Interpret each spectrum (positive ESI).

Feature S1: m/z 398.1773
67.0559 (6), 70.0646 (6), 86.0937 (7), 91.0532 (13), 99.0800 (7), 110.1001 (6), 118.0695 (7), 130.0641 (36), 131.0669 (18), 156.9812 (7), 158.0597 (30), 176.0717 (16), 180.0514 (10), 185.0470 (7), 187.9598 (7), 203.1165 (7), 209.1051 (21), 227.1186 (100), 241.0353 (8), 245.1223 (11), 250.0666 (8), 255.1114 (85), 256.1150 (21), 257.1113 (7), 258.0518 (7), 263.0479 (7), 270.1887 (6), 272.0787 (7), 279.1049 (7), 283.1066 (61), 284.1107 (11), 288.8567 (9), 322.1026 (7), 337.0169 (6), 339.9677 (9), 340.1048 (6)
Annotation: Best ion formula, uncertain: C21H24N3O5+. A better scan would help confirm this. Eluted at 185 s.
Peak formulas, by exact mass: m/z 70.0646 C4H8N+; m/z 91.0532 C7H7+; m/z 99.0800 C6H11O+; m/z 130.0641 C9H8N+; m/z 158.0597 C10H8NO+; m/z 180.0514 C8H8N2O3+•; m/z 203.1165 C12H15N2O+; m/z 209.1051 C11H15NO3+•; m/z 227.1186 C14H15N2O+; m/z 255.1114 C15H15N2O2+; m/z 257.1113 C11H17N2O5+; m/z 283.1066 C16H15N2O3+

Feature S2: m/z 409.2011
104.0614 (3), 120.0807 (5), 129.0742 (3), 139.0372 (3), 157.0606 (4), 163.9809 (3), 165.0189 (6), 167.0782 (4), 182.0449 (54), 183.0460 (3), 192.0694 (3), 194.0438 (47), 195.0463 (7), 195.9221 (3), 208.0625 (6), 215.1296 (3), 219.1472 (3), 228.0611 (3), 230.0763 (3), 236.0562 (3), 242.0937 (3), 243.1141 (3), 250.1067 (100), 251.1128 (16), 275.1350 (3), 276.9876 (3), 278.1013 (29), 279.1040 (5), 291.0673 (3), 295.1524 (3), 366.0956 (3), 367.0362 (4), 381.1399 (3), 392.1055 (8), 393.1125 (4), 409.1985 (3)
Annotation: Best ion formula, uncertain: C23H30NaO5+. This ion alone may not settle the call. Some main peaks are unassigned, so the spectrum may be mixed. Eluted at 188 s.

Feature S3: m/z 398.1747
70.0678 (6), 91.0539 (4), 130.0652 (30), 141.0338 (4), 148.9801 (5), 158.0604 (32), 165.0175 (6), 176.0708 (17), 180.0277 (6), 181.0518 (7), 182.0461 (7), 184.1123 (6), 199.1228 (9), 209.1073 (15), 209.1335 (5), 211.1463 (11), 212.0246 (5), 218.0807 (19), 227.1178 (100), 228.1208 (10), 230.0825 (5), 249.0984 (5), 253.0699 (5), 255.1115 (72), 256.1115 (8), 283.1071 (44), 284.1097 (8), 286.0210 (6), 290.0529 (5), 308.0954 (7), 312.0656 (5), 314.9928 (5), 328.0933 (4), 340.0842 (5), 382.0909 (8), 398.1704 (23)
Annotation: Best ion formula, uncertain: C21H24N3O5+. Eluted at 191 s.
Peak formulas, by exact mass: m/z 91.0539 C7H7+; m/z 130.0652 C9H8N+; m/z 158.0604 C10H8NO+; m/z 165.0175 C8H5O4+; m/z 176.0708 C10H10NO2+; m/z 180.0277 C8H6NO4+; m/z 184.1123 C13H14N+; m/z 199.1228 C13H15N2+; m/z 209.1073 C14H13N2+; m/z 211.1463 C16H19+; m/z 218.0807 C12H12NO3+; m/z 227.1178 C14H15N2O+; m/z 255.1115 C15H15N2O2+; m/z 256.1115 C19H14N+; m/z 283.1071 C16H15N2O3+; m/z 328.0933 C16H14N3O5+ (C5H10 lost); m/z 398.1704 precursor

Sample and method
Organism or sample type: Stachybotrys
Acquired on: Xevo G2 Q-Tof
Study design: Saprobic Stachybotrys fungi isolated from semi-arid regions of Brazil were cultured with different additives, likely to induce spirolactam/spirolactone metabolites. Each treatment has a matching blank (medium) sample.
Study: Stachybotrys at
